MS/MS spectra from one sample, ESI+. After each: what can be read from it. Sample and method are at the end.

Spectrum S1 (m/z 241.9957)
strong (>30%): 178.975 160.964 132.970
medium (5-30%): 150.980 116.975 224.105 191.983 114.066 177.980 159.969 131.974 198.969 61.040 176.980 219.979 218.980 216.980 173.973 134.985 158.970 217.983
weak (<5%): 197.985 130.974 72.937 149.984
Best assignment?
Likely inorganic or metal-containing ion. (p = 0.80). RT 743 s.

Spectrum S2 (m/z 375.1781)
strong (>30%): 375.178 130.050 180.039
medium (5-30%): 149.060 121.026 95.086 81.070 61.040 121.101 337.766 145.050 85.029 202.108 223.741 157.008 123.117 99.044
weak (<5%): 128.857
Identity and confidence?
Ion formula probably C19H28NaO6+. Another ion of the same compound would help confirm this. (p = 0.60). RT 294 s.
Fragment ions: 81.070 C6H9+ | 85.029 C4H5O2+ | 95.086 C7H11+ | 99.044 C5H7O2+ | 121.026 C5H6NaO2+ | 121.101 C9H13+ | 123.117 C9H15+ | 145.050 C6H9O4+ | 149.060 C9H9O2+ | 375.178 C19H28NaO6+ (precursor)

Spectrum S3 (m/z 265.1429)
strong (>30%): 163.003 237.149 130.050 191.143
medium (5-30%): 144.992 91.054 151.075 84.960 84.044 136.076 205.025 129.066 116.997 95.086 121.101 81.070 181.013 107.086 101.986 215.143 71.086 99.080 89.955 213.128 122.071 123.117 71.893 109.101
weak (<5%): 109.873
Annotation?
Ion formula probably C15H21O4+. Some main peaks are unassigned, so the spectrum may be mixed. RT 303 s.

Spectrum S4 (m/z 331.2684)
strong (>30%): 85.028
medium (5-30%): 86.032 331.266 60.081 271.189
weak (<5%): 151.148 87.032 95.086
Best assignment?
Ion formula probably C18H36NO4+. The selected precursor is its M+1 isotope peak. (p = 0.84). RT 284 s.

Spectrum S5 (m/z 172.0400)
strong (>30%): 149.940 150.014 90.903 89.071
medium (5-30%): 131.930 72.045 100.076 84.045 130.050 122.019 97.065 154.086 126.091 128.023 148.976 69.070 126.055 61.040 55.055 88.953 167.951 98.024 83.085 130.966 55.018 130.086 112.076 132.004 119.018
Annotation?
Fragments with one fitting formula: 97.065 C6H9O+. RT 370 s.

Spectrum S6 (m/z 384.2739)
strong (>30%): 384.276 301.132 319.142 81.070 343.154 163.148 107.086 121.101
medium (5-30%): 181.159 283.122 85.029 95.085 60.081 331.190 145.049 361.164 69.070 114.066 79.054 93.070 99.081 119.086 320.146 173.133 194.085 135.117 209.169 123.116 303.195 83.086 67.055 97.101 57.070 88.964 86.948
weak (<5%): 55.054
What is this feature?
Ion formula probably C21H38NO5+. (p = 0.81). RT 298 s.
Fragment ions: 55.054 C4H7+ | 57.070 C4H9+ | 67.055 C5H7+ | 69.070 C5H9+ | 79.054 C6H7+ | 81.070 C6H9+ | 83.086 C6H11+ | 85.029 C4H5O2+ | 93.070 C7H9+ | 95.085 C7H11+ | 97.101 C7H13+ | 99.081 C6H11O+ | 107.086 C8H11+ | 119.086 C9H11+ | 121.101 C9H13+ | 123.116 C9H15+ | 135.117 C10H15+ | 145.049 C6H9O4+ | 163.148 C12H19+ | 173.133 C13H17+ | 181.159 C12H21O+ | 303.195 C19H27O3+ (C2H11NO2 lost) | 384.276 C21H38NO5+ (precursor)

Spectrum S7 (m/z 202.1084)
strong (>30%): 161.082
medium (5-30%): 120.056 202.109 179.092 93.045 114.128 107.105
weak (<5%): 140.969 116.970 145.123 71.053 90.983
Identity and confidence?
Ion formula C10H12N5+; adduct and structure open. A better scan would help confirm this. (p = 0.98). RT 630 s.
Fragment ions: 93.045 C5H5N2+ | 120.056 C6H6N3+ (C4H6N2 lost) | 161.082 C8H9N4+ (C2H3N lost) | 202.109 C10H12N5+ (precursor)

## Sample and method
Organism or sample type: Homo sapiens
Acquired on: Q Exactive
Sample: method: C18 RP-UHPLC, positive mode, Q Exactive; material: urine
Dataset: IIN - Seed Urine Data
